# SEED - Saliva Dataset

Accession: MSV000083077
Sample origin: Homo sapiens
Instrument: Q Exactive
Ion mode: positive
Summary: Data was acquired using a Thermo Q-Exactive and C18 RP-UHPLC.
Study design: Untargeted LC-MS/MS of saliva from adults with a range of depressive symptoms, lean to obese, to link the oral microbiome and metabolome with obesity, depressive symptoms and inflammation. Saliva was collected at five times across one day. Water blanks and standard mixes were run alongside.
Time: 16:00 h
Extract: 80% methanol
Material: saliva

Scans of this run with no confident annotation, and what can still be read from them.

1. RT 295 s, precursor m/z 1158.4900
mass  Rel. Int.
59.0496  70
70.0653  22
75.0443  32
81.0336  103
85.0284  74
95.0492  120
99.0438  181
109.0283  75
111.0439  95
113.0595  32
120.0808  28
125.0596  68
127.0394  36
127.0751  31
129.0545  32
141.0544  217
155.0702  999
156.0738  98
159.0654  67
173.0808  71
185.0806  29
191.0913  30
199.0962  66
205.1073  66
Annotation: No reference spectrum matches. No confident formula. By mass alone: 155.0702 C8H11O3+, 125.0596 C7H9O2+, 109.0283 C6H5O2+, 95.0492 C6H7O+, 85.0284 C4H5O2+, 81.0336 C5H5O+, 59.0496 C3H7O+.

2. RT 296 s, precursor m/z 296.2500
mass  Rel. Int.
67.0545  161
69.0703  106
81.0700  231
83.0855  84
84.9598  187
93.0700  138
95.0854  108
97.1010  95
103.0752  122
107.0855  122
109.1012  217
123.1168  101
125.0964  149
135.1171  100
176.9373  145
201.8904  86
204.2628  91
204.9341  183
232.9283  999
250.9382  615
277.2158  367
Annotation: Reads as inorganic or metal-containing ion.

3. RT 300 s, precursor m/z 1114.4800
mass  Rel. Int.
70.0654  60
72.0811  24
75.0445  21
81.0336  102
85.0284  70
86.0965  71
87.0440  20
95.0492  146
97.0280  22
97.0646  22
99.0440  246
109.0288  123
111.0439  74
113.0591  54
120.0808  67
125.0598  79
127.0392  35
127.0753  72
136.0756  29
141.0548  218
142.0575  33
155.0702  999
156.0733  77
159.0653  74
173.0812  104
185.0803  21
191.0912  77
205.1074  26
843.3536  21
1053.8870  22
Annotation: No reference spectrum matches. No confident formula. By mass alone: 159.0653 C7H11O4+, 155.0702 C8H11O3+, 141.0548 C7H9O3+, 127.0753 C7H11O2+, 125.0598 C7H9O2+, 120.0808 C8H10N+, 111.0439 C6H7O2+, 109.0288 C6H5O2+, 99.0440 C5H7O2+, 95.0492 C6H7O+, 86.0965 C5H12N+, 85.0284 C4H5O2+, 81.0336 C5H5O+, 70.0654 C4H8N+.

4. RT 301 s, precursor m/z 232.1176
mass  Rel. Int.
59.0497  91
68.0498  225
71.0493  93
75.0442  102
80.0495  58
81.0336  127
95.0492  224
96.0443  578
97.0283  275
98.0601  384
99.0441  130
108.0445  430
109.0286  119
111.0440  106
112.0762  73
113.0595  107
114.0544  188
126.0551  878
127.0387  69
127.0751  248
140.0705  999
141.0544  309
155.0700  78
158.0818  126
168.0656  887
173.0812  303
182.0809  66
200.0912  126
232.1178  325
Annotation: Ion formula probably C10H18NO5+.
Peak assignments: 59.0497: C3H7O+ | 68.0498: C4H6N+ | 71.0493: C4H7O+ | 75.0442: C3H7O2+ | 80.0495: C5H6N+ | 81.0336: C5H5O+ | 95.0492: C6H7O+ | 96.0443: C5H6NO+ | 97.0283: C5H5O2+ | 98.0601: C5H8NO+ | 99.0441: C5H7O2+ | 108.0445: C6H6NO+ | 109.0286: C6H5O2+ | 111.0440: C6H7O2+ | 112.0762: C6H10NO+ | 113.0595: C6H9O2+ | 114.0544: C5H8NO2+ | 126.0551: C6H8NO2+ | 127.0387: C6H7O3+ | 127.0751: C7H11O2+ | 140.0705: C7H10NO2+ (loss of C3H8O3) | 141.0544: C7H9O3+ (loss of C3H9NO2) | 155.0700: C8H11O3+ (loss of C2H7NO2) | 158.0818: C7H12NO3+ (loss of C3H6O2) | 168.0656: C8H10NO3+ (loss of C2H8O2) | 173.0812: C8H13O4+ (loss of C2H5NO) | 182.0809: C9H12NO3+ (loss of CH6O2) | 200.0912: C9H14NO4+ (loss of CH4O) | 232.1178: precursor

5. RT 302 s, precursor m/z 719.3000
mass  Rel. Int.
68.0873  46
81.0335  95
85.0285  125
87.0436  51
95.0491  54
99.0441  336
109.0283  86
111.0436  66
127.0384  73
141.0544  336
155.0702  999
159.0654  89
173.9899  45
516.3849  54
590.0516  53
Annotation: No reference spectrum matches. Tentative formulas, best first: C47H43O7+, score 0.23. By mass alone: 155.0702 C8H11O3+, 109.0283 C6H5O2+, 99.0441 C5H7O2+, 95.0491 C6H7O+, 87.0436 C4H7O2+, 85.0285 C4H5O2+, 81.0335 C5H5O+.

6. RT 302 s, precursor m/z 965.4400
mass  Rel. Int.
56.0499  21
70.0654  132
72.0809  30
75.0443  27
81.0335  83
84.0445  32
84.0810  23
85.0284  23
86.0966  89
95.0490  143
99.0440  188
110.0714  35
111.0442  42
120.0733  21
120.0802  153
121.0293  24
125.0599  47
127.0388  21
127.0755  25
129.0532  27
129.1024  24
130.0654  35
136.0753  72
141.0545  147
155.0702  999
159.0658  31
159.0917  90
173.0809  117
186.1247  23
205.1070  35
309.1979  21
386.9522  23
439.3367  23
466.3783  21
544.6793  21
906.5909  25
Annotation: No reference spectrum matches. No confident formula. By mass alone: 159.0917 C10H11N2+, 155.0702 C8H11O3+, 141.0545 C7H9O3+, 120.0802 C8H10N+, 99.0440 C5H7O2+, 95.0490 C6H7O+, 86.0966 C5H12N+, 81.0335 C5H5O+, 70.0654 C4H8N+.

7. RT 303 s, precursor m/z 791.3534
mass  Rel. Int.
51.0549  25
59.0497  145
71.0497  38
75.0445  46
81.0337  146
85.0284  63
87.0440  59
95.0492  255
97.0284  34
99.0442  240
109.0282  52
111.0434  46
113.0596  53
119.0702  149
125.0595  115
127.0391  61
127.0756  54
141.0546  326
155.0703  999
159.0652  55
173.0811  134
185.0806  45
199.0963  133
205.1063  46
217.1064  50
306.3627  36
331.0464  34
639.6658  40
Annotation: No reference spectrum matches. No confident formula. By mass alone: 155.0703 C8H11O3+, 141.0546 C7H9O3+, 127.0756 C7H11O2+, 127.0391 C6H7O3+, 119.0702 C5H11O3+, 113.0596 C6H9O2+, 109.0282 C6H5O2+, 99.0442 C5H7O2+, 95.0492 C6H7O+, 87.0440 C4H7O2+, 85.0284 C4H5O2+, 81.0337 C5H5O+, 59.0497 C3H7O+.

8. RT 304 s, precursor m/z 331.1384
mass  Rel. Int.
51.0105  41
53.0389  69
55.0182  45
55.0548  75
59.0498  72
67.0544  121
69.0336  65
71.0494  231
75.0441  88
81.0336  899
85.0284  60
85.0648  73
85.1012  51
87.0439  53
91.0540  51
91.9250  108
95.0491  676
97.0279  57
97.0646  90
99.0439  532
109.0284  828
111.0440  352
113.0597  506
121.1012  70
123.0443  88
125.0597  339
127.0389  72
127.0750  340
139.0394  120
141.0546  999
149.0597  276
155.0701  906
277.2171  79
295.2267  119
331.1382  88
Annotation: Ion formula probably C15H23O8+.
Peak assignments: 53.0389: C4H5+ | 55.0182: C3H3O+ | 55.0548: C4H7+ | 59.0498: C3H7O+ | 67.0544: C5H7+ | 69.0336: C4H5O+ | 71.0494: C4H7O+ | 75.0441: C3H7O2+ | 81.0336: C5H5O+ | 85.0284: C4H5O2+ | 85.0648: C5H9O+ | 85.1012: C6H13+ | 87.0439: C4H7O2+ | 91.0540: C7H7+ | 95.0491: C6H7O+ | 97.0279: C5H5O2+ | 97.0646: C6H9O+ | 99.0439: C5H7O2+ | 109.0284: C6H5O2+ | 111.0440: C6H7O2+ | 113.0597: C6H9O2+ | 121.1012: C9H13+ | 123.0443: C7H7O2+ | 125.0597: C7H9O2+ | 127.0389: C6H7O3+ | 127.0750: C7H11O2+ | 139.0394: C7H7O3+ | 141.0546: C7H9O3+ | 149.0597: C9H9O2+ | 155.0701: C8H11O3+ | 331.1382: precursor

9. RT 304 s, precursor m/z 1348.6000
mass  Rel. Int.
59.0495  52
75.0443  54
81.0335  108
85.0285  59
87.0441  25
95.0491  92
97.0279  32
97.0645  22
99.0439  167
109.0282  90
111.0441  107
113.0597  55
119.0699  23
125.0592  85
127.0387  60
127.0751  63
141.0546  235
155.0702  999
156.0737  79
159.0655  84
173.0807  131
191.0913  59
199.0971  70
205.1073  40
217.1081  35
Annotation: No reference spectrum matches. No confident formula. By mass alone: 155.0702 C8H11O3+, 141.0546 C7H9O3+, 113.0597 C6H9O2+, 111.0441 C6H7O2+, 109.0282 C6H5O2+, 95.0491 C6H7O+, 85.0285 C4H5O2+, 81.0335 C5H5O+, 75.0443 C3H7O2+, 59.0495 C3H7O+.

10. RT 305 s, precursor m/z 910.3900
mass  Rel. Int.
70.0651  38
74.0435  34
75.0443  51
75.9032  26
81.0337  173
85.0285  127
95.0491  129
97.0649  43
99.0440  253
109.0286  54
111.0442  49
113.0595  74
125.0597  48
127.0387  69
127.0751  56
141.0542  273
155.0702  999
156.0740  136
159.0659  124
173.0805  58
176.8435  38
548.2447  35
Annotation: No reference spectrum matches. No confident formula. By mass alone: 155.0702 C8H11O3+, 109.0286 C6H5O2+, 99.0440 C5H7O2+, 95.0491 C6H7O+, 85.0285 C4H5O2+, 81.0337 C5H5O+, 75.0443 C3H7O2+.

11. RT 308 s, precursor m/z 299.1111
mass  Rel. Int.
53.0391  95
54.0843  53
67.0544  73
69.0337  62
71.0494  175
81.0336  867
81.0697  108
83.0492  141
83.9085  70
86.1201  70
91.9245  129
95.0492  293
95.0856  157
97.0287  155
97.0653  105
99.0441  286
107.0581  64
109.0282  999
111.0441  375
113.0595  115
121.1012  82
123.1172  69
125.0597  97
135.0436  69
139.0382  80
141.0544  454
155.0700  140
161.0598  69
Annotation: Ion formula probably C14H19O7+.
Peak assignments: 53.0391: C4H5+ | 67.0544: C5H7+ | 69.0337: C4H5O+ | 71.0494: C4H7O+ | 81.0336: C5H5O+ | 81.0697: C6H9+ | 83.0492: C5H7O+ | 95.0492: C6H7O+ | 95.0856: C7H11+ | 97.0287: C5H5O2+ | 97.0653: C6H9O+ | 99.0441: C5H7O2+ | 109.0282: C6H5O2+ | 111.0441: C6H7O2+ | 113.0595: C6H9O2+ | 121.1012: C9H13+ | 123.1172: C9H15+ | 125.0597: C7H9O2+ | 135.0436: C8H7O2+ | 139.0382: C7H7O3+ | 141.0544: C7H9O3+ | 155.0700: C8H11O3+ | 161.0598: C10H9O2+

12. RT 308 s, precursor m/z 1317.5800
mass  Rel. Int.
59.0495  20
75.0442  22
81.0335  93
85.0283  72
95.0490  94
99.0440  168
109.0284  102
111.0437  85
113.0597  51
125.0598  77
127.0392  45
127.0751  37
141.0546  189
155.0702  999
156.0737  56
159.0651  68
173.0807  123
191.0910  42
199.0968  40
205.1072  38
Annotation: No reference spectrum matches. No confident formula. By mass alone: 155.0702 C8H11O3+, 141.0546 C7H9O3+, 125.0598 C7H9O2+, 113.0597 C6H9O2+, 109.0284 C6H5O2+, 99.0440 C5H7O2+, 95.0490 C6H7O+, 85.0283 C4H5O2+, 81.0335 C5H5O+.

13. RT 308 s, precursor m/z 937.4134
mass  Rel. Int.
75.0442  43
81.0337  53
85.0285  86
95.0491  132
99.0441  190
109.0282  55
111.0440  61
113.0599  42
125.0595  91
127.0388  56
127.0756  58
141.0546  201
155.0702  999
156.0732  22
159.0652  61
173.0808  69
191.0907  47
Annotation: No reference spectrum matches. No confident formula. By mass alone: 155.0702 C8H11O3+, 141.0546 C7H9O3+, 127.0756 C7H11O2+, 127.0388 C6H7O3+, 125.0595 C7H9O2+, 111.0440 C6H7O2+, 109.0282 C6H5O2+, 99.0441 C5H7O2+, 95.0491 C6H7O+, 85.0285 C4H5O2+, 81.0337 C5H5O+.

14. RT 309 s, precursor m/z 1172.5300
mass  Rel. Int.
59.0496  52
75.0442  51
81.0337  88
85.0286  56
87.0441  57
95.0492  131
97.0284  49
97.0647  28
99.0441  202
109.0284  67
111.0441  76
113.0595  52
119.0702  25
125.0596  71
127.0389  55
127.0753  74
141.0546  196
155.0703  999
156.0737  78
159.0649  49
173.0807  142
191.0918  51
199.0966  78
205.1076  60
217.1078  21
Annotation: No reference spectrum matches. No confident formula. By mass alone: 155.0703 C8H11O3+, 141.0546 C7H9O3+, 127.0753 C7H11O2+, 127.0389 C6H7O3+, 125.0596 C7H9O2+, 111.0441 C6H7O2+, 109.0284 C6H5O2+, 99.0441 C5H7O2+, 95.0492 C6H7O+, 87.0441 C4H7O2+, 85.0286 C4H5O2+, 81.0337 C5H5O+, 75.0442 C3H7O2+, 59.0496 C3H7O+.

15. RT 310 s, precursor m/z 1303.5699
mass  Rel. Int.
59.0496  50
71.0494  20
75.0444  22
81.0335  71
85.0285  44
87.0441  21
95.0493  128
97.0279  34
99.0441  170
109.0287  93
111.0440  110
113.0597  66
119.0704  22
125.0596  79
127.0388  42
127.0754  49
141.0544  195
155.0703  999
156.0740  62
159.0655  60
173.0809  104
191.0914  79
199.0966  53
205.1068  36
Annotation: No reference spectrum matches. No confident formula. By mass alone: 155.0703 C8H11O3+, 125.0596 C7H9O2+, 113.0597 C6H9O2+, 111.0440 C6H7O2+, 109.0287 C6H5O2+, 99.0441 C5H7O2+, 95.0493 C6H7O+, 81.0335 C5H5O+, 59.0496 C3H7O+.

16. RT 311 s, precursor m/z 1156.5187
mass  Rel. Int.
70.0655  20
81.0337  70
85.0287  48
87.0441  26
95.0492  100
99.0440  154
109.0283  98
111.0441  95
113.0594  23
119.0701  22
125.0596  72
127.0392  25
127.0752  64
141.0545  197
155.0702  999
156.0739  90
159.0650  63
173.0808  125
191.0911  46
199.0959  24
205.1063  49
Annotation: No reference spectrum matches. No confident formula. By mass alone: 155.0702 C8H11O3+, 141.0545 C7H9O3+, 125.0596 C7H9O2+, 111.0441 C6H7O2+, 109.0283 C6H5O2+, 99.0440 C5H7O2+, 95.0492 C6H7O+, 81.0337 C5H5O+.
